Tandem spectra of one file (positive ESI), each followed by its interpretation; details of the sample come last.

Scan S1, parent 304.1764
main peaks, above 25% of base peak: 217.1333 [C13H17N2O+ (loss of C2H5N3O)] 245.1283 [C14H17N2O2+ (loss of CH5N3)] 304.1758 [C15H22N5O2+ (precursor)] | other peaks, below 25%: 86.0964 [C5H12N+] 91.0552 98.0602 [C5H8NO+] 120.0819 129.1020 [C6H13N2O+] 132.1026 [C6H14NO2+] 175.0853 200.1083 246.1297 247.1326 287.1506 [C15H19N4O2+ (loss of NH3)]
Interpretation: [M+H]+ of C15H21N5O2; probably N=C(N)NCCCC1NC(=O)C(Cc2ccccc2)NC1=O or a near isomer. Likely class: Carboxylic acids and derivatives. Estimated probability 0.73. It comes off at 1.9 min.
Chance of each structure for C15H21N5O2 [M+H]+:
N=C(N)NCCCC1NC(=O)C(Cc2ccccc2)NC1=O: 0.73
not listed: 0.27

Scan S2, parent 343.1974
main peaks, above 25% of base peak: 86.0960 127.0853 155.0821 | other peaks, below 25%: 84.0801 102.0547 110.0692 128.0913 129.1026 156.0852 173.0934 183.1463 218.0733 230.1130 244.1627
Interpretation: Tentative composition C15H27N4O5+. It comes off at 1.9 min.

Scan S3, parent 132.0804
main peaks, above 25% of base peak: 115.0548 [C9H7+ (loss of NH3)] 117.0566 [C8H7N+•] 130.0635 | other peaks, below 25%: 78.9955 79.0506 89.0390 [C7H5+ (loss of C2H5N)] 105.0670 106.0669 116.9320 118.0579 128.0490 128.9679 129.0499 132.0782
Interpretation: Ion formula C9H10N+; adduct and structure open. This scan alone may not settle the call. Estimated probability 0.98. It comes off at 2.0 min.

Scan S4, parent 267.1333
main peaks, above 25% of base peak: 120.0800 [C8H10N+] 166.0837 | other peaks, below 25%: 84.0451 [C4H6NO+] 84.0807 [C5H10N+] 86.0972 [C5H12N+] 112.0869 121.0822 129.1038 132.0788 136.0614 [C4H10NO4+] 146.0595 [C9H8NO+] 176.1090 183.1508 188.0723
Interpretation: Tentative composition C13H19N2O4+. Estimated probability 0.53. It comes off at 2.0 min.
Chance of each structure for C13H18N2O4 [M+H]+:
H-Thr-Phe-OH, CC(O)C(N)C(=O)NC(Cc1ccccc1)C(=O)O: 0.15
not listed: 0.85

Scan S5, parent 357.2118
main peaks, above 25% of base peak: 86.0960 [C5H12N+] 131.1178 [C6H15N2O+] | other peaks, below 25%: 84.0449 [C4H6NO+] 84.0811 [C5H10N+] 85.0458 129.1045 148.0559 161.0445 [C6H9O5+] 167.0843 188.0686 225.1210 226.1210 227.1027 [C10H15N2O4+] 242.1431
Interpretation: Likely formula C16H28N4O5 ([M+H]+, ion C16H29N4O5+). This scan alone may not settle the call. Estimated probability 0.75. It comes off at 2.0 min.

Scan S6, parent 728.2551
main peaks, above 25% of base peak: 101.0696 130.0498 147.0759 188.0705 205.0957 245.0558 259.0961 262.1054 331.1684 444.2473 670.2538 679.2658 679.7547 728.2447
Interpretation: Small ions: 147.0759 C5H11N2O3+, 130.0498 C5H8NO3+. It comes off at 2.0 min.

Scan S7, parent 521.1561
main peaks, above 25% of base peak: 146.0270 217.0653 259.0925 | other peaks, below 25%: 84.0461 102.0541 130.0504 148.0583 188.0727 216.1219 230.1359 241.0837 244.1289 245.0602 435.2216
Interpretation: Small ions: 130.0504 C5H8NO3+, 102.0541 C4H8NO2+. It comes off at 2.0 min.

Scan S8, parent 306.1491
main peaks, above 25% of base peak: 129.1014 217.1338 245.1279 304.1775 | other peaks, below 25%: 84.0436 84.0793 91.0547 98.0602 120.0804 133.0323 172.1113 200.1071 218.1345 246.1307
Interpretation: Tentative composition C12H24N3O4S+. This scan alone may not settle the call. It comes off at 2.0 min.

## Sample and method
Source: Fusobacterium nucleatum
MS platform: maXis
Medium: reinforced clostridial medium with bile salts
Extract: methanol
Material: bacterial culture
Strain: Fusobacterium nucleatum subsp. animalis F0419
Time: 72 h anaerobic incubation
Method: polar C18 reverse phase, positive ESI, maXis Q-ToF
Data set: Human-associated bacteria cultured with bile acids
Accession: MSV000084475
